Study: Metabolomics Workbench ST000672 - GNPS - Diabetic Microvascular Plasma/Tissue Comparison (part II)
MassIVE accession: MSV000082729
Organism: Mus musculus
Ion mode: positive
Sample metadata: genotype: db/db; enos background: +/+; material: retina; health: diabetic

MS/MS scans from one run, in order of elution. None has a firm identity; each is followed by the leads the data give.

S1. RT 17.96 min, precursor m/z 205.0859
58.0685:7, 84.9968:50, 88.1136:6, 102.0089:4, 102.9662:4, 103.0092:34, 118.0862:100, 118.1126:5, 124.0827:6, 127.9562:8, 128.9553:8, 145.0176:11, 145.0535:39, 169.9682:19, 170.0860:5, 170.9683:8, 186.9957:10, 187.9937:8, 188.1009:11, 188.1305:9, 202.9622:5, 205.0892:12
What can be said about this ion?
Ion formula probably C12H13O3+. The call may need more than this one scan. Much of the strong signal is not assigned to this ion.

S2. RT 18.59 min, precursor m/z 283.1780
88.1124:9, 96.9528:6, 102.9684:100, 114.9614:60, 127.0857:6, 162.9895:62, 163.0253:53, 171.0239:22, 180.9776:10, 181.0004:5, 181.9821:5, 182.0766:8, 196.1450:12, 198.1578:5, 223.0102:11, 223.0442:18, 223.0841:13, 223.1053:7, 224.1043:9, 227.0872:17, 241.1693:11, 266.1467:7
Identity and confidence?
Neutral losses: C2H2O to 241.1693. By mass alone: 88.1124 C5H14N+. No formula scored well. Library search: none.

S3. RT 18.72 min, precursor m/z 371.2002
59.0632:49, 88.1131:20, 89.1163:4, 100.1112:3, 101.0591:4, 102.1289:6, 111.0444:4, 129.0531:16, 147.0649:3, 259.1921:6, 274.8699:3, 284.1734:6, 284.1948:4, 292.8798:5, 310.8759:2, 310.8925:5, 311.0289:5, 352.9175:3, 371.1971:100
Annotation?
By mass alone: 102.1289 C6H16N+, 100.1112 C6H14N+, 88.1131 C5H14N+. No formula scored well. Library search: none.
